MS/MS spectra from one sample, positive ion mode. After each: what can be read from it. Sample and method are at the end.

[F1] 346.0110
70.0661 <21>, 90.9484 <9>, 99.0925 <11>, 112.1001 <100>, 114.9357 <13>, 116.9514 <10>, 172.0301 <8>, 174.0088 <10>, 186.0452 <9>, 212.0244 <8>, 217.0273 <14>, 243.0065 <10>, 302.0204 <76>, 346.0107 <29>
By mass alone: 99.0925 C5H11N2+, 70.0661 C4H8N+. Possible markers: 70.0661 (proline immonium). It comes off at 1.5 min.

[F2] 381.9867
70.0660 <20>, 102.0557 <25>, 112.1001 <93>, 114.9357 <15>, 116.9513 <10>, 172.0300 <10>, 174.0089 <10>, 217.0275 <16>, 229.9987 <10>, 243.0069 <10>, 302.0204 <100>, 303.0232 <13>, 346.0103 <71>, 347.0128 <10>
Likely iron adduct ion: FeC13H12NO9+. Confidence 0.62. It comes off at 1.5 min.

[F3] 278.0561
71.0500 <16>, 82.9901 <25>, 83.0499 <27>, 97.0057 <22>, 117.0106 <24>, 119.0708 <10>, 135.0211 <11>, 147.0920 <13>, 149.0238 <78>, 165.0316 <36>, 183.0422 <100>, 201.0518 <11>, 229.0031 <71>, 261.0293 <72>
Tentative composition C6H18NO7P2+. Confidence 0.52. It comes off at 1.7 min.
Peak assignments: 71.0500 C4H7O+; 82.9901 H4O3P+; 83.0499 C5H7O+; 97.0057 CH6O3P+; 119.0708 C5H11O3+; 135.0211 C4H8O3P+; 165.0316 C5H10O4P+; 229.0031 C5H11O6P2+ (CH7NO lost); 261.0293 C6H15O7P2+ (NH3 lost)

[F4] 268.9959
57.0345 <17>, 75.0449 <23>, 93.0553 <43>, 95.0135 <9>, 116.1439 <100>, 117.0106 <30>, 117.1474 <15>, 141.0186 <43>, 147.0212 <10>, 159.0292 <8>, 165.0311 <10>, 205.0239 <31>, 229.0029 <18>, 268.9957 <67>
The ion is C5H12NaO7P2+. Another ion of the same compound would help confirm this. It comes off at 1.5 min.

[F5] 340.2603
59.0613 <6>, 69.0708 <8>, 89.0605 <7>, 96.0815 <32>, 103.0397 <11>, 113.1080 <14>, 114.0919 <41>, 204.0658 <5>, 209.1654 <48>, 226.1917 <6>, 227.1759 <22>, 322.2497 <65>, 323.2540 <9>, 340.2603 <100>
[M+H]+ of C18H33N3O3, probably O=C1CCCCCNC(=O)CCCCCNC(=O)CCCCCN1. Likely class: Lactams. Confidence 0.73. It comes off at 1.6 min.
Chance of each structure for C18H33N3O3 [M+H]+: O=C1CCCCCNC(=O)CCCCCNC(=O)CCCCCN1 0.73; not listed 0.27
Peak assignments: 59.0613 C2H7N2+; 69.0708 C5H9+; 96.0815 C6H10N+; 103.0397 C4H7O3+; 113.1080 C6H13N2+; 114.0919 C6H12NO+; 209.1654 C12H21N2O+; 226.1917 C12H24N3O+; 227.1759 C12H23N2O2+; 322.2497 C18H32N3O2+ (H2O lost); 340.2603 C18H34N3O3+ (precursor)

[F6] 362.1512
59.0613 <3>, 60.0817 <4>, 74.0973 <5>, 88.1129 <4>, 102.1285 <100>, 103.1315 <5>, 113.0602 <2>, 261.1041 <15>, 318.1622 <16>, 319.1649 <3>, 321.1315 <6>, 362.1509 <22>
[M+H]+ of C18H20FN3O4, probably Levofloxacin, CC1COc2c(N3CCN(C)CC3)c(F)cc3c(=O)c(C(=O)O)cn1c23. Likely class: Quinolines and derivatives. Confidence 0.76. It comes off at 1.6 min.
Chance of each structure for C18H20FN3O4 [M+H]+: Levofloxacin, CC1COc2c(N3CCN(C)CC3)c(F)cc3c(=O)c(C(=O)O)cn1c23 0.76; COc1c(N2CCNCC2)c(F)cc2c(=O)c(C(=O)O)cn(C3CC3)c12 0.04; CC1COc2c(F)c(N3CCN(C)CC3)cc3c(=O)c(C(=O)O)cn1c23 0.04; CC1C(C(=O)O)Oc2c(N3CCN(C)CC3)c(F)cc3c(=O)ccn1c23 0.03; not listed 0.13
Peak assignments: 60.0817 C3H10N+; 74.0973 C4H12N+; 88.1129 C5H14N+; 102.1285 C6H16N+; 318.1622 C17H21FN3O2+ (CO2 lost); 362.1509 C18H21FN3O4+ (precursor)

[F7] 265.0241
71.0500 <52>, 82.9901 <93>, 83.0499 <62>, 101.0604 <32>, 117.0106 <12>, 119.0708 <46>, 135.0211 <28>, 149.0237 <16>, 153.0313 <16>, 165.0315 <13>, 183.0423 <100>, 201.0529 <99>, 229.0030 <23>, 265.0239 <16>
[M+H]+ of C5H14O8P2, probably OCC(CO)(COP(O)O)COP(O)O. Confidence 0.75. It comes off at 1.6 min.
Chance of each structure for C5H14O8P2 [M+H]+: OCC(CO)(COP(O)O)COP(O)O 0.75; not listed 0.25
Peak assignments: 71.0500 C4H7O+; 82.9901 H4O3P+; 83.0499 C5H7O+; 101.0604 C5H9O2+; 119.0708 C5H11O3+; 135.0211 C4H8O3P+; 153.0313 C4H10O4P+; 165.0315 C5H10O4P+ (H5O4P lost); 183.0423 C5H12O5P+ (H3O3P lost); 229.0030 C5H11O6P2+ (2 H2O lost); 265.0239 C5H15O8P2+ (precursor)

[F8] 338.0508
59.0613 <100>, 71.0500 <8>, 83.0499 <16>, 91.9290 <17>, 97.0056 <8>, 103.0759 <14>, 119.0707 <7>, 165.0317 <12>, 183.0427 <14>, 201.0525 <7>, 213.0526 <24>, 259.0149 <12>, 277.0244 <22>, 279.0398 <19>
Likely metal adduct ion. Confidence 0.68. It comes off at 1.6 min.

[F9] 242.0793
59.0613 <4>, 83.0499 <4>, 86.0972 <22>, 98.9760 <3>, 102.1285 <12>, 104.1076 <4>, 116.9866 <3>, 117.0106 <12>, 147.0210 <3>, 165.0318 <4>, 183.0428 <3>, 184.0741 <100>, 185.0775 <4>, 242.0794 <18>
Candidate ion formulas, none certain: C7H17NO6P+ 0.37. By mass alone: 102.1285 C6H16N+, 86.0972 C5H12N+. It comes off at 1.6 min.

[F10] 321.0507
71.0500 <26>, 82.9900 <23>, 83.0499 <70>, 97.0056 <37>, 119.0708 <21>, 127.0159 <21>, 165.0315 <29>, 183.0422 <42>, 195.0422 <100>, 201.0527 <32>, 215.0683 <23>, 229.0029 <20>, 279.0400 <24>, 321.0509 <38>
Candidate ion formulas, none certain: C8H19O9P2+ 0.36. Mass differences fit C2H2O to 279.0400. By mass alone: 119.0708 C5H11O3+. It comes off at 1.6 min.

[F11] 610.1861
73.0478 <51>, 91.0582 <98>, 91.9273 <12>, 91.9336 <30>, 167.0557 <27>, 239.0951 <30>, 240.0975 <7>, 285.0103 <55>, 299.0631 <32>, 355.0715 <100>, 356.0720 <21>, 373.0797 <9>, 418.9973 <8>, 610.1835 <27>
Likely siloxane background ion. Confidence 0.95. It comes off at 0.9 min.

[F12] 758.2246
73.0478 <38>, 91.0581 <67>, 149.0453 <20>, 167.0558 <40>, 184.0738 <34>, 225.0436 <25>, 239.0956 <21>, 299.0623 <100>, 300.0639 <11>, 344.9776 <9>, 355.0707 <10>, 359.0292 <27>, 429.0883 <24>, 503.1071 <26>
Likely siloxane background ion. Confidence 0.95. It comes off at 0.9 min.

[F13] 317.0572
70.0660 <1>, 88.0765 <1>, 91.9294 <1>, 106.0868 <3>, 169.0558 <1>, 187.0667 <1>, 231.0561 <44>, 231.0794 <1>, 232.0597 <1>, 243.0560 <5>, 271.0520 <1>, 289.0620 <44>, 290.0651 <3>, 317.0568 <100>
Mass differences fit CO to 289.0620. By mass alone: 106.0868 C4H12NO2+. It comes off at 1.5 min.

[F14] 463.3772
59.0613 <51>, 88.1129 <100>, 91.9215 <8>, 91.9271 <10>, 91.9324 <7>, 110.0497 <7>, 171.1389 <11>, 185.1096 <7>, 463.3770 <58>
The ion is C27H52NaO4+. Another ion of the same compound would help confirm this. Much of the strong signal is not assigned to this ion. It comes off at 1.0 min.

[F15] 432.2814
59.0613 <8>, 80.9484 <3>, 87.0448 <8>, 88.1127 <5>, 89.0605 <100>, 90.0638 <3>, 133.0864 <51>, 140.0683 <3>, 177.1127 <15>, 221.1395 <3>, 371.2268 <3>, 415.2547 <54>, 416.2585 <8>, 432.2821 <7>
[M+NH4]+ of C18H38O10, probably Nonaethylene glycol, OCCOCCOCCOCCOCCOCCOCCOCCOCCO. Likely class: Organooxygen compounds. Confidence 0.86. It comes off at 1.7 min.
Chance of each structure for C18H38O10 [M+NH4]+: Nonaethylene glycol, OCCOCCOCCOCCOCCOCCOCCOCCOCCO 0.86; not listed 0.14
Peak assignments: 87.0448 C4H7O2+; 89.0605 C4H9O2+; 133.0864 C6H13O3+; 177.1127 C8H17O4+; 415.2547 C18H39O10+ (NH3 lost); 432.2821 C18H42NO10+ (precursor)

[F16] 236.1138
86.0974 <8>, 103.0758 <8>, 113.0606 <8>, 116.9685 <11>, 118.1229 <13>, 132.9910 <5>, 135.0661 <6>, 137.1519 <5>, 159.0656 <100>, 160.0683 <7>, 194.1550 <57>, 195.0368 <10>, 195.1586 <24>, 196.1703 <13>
[M+NH4]+ of C9H14O6; best candidate, uncertain: triacetin, CC(=O)OCC(COC(C)=O)OC(C)=O. Confidence 0.68. It comes off at 1.1 min.
Chance of each structure for C9H14O6 [M+NH4]+: triacetin, CC(=O)OCC(COC(C)=O)OC(C)=O 0.68; not listed 0.32
Peak assignments: 103.0758 C5H11O2+; 113.0606 C6H9O2+; 135.0661 C5H11O4+; 159.0656 C7H11O4+ (C2H7NO2 lost)

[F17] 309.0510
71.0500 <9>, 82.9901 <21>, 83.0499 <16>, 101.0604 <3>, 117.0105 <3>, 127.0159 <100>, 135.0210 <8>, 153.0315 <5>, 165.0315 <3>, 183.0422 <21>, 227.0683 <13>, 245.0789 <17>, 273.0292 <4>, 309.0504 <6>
Tentative composition C7H19O9P2+. Confidence 0.58. It comes off at 1.5 min.
Chance of each structure for C7H18O9P2 [M+H]+: COP(=O)(OC)OCC(CO)(CO)COP(O)O (in silico) 0.14; not listed 0.86
Peak assignments: 71.0500 C4H7O+; 82.9901 H4O3P+; 83.0499 C5H7O+; 127.0159 C2H8O4P+; 135.0210 C4H8O3P+; 153.0315 C4H10O4P+; 183.0422 C5H12O5P+; 227.0683 C7H16O6P+ (H3O3P lost); 273.0292 C7H15O7P2+ (2 H2O lost); 309.0504 C7H19O9P2+ (precursor)

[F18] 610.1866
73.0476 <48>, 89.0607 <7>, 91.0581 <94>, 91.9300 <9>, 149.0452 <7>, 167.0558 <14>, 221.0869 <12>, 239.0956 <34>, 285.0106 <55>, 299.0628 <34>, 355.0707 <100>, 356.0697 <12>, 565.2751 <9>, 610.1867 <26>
Likely siloxane background ion. Confidence 0.95. It comes off at 1.5 min.

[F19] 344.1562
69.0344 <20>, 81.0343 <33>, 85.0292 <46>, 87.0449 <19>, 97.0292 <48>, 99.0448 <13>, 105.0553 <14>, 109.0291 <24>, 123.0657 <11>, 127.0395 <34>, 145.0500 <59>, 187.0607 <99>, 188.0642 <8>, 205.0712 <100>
Likely formula C12H22O10 ([M+NH4]+, ion C12H26NO10+). Confidence 0.99. It comes off at 1.6 min.
Peak assignments: 69.0344 C4H5O+; 81.0343 C5H5O+; 85.0292 C4H5O2+; 87.0449 C4H7O2+; 97.0292 C5H5O2+; 99.0448 C5H7O2+; 105.0553 C4H9O3+; 109.0291 C6H5O2+; 123.0657 C4H11O4+; 127.0395 C6H7O3+; 145.0500 C6H9O4+; 187.0607 C8H11O5+

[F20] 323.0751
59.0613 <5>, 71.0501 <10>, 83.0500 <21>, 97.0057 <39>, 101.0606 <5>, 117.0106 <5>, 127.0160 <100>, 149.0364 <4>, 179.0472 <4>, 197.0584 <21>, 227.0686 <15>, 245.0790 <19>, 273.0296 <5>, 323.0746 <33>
Likely formula C10H20O9 ([M+K]+, ion C10H20KO9+). Another ion of the same compound would help confirm this. Confidence 0.79. It comes off at 1.6 min.
Peak assignments: 71.0501 C4H7O+; 83.0500 C5H7O+; 97.0057 C3H6KO+; 101.0606 C5H9O2+; 117.0106 C6H6K+; 127.0160 C4H8KO2+; 197.0584 C8H14KO3+; 227.0686 C9H16KO4+ (CH4O5 lost); 245.0790 C9H18KO5+ (CH2O4 lost); 323.0746 C10H20KO9+ (precursor)

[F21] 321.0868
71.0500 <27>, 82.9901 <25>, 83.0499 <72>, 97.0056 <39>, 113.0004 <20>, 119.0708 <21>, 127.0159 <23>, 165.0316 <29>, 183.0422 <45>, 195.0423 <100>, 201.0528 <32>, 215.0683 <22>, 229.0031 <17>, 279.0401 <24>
Tentative composition C9H23O8P2+. Confidence 0.56. It comes off at 1.6 min.
Chance of each structure for C9H22O8P2 [M+H]+: COP(O)OCC(CO)(CO)COP(O)OC(C)C (in silico) 0.17; not listed 0.83
Peak assignments: 71.0500 C4H7O+; 82.9901 H4O3P+; 83.0499 C5H7O+; 97.0056 CH6O3P+; 113.0004 CH6O4P+; 119.0708 C5H11O3+; 127.0159 C2H8O4P+; 165.0316 C5H10O4P+; 183.0422 C5H12O5P+; 195.0423 C6H12O5P+; 279.0401 C6H17O8P2+ (C3H6 lost)

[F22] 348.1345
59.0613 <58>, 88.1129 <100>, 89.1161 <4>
Candidate ion formulas, none certain: C20H18N3O3+ 0.46. By mass alone: 88.1129 C5H14N+, 59.0613 C2H7N2+. It comes off at 1.7 min.

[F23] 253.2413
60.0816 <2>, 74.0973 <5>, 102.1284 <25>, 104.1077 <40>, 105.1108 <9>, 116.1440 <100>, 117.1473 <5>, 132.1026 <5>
By mass alone: 102.1284 C6H16N+, 74.0973 C4H12N+. It comes off at 1.5 min.

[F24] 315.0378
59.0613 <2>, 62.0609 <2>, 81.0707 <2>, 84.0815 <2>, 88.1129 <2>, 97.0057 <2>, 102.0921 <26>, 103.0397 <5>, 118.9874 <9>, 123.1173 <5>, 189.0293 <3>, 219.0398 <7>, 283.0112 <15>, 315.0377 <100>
Tentative composition C7H18NaO8P2+. Confidence 0.53. It comes off at 1.7 min.
Chance of each structure for C7H18O8P2 [M+Na]+: CP(=O)(O)OCC(CO)(CO)COP(C)(=O)O 0.30; not listed 0.70
Peak assignments: 81.0707 C6H9+; 103.0397 C4H7O3+; 118.9874 CH5NaO3P+; 189.0293 C5H11NaO4P+; 219.0398 C6H13NaO5P+ (CH5O3P lost); 283.0112 C6H14NaO7P2+ (CH4O lost); 315.0377 C7H18NaO8P2+ (precursor)

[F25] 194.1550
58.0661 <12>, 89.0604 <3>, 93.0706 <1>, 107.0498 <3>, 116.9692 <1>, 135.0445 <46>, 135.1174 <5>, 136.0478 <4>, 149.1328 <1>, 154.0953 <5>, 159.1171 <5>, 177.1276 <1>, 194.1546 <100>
Likely formula C12H19NO ([M+H]+, ion C12H20NO+). It comes off at 1.2 min.

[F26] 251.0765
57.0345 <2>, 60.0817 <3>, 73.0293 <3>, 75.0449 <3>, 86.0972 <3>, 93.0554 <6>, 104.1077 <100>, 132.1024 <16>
Tentative composition C9H15O8+. A better scan would help confirm this. Much of the strong signal is not assigned to this ion. It comes off at 1.5 min.

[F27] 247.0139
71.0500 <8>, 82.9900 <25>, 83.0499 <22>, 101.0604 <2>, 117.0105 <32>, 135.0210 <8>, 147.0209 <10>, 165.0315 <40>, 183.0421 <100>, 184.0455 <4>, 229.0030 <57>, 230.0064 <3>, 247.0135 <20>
Likely formula C5H12O7P2 ([M+H]+, ion C5H13O7P2+). Confidence 0.90. It comes off at 1.5 min.
Peak assignments: 71.0500 C4H7O+; 82.9900 H4O3P+; 83.0499 C5H7O+; 135.0210 C4H8O3P+; 147.0209 C5H8O3P+ (H5O4P lost); 165.0315 C5H10O4P+ (H3O3P lost); 229.0030 C5H11O6P2+ (H2O lost); 247.0135 C5H13O7P2+ (precursor)

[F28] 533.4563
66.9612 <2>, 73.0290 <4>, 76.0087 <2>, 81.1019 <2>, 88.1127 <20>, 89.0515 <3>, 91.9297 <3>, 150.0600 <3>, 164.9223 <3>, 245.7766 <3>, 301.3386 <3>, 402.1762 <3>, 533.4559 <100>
The ion is C32H62NaO4+. Another ion of the same compound would help confirm this. It comes off at 1.2 min.

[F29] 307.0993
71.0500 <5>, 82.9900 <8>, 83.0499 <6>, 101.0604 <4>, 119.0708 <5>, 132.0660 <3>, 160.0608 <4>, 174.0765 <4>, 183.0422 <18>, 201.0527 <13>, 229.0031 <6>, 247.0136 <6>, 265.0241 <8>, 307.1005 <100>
The ion is C10H20NaO9+. Another ion of the same compound would help confirm this. It comes off at 1.6 min.

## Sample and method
MS platform: Q-Exactive
Preparation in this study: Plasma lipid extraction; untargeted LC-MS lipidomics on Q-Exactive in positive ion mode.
Run type: pooled QC
Project: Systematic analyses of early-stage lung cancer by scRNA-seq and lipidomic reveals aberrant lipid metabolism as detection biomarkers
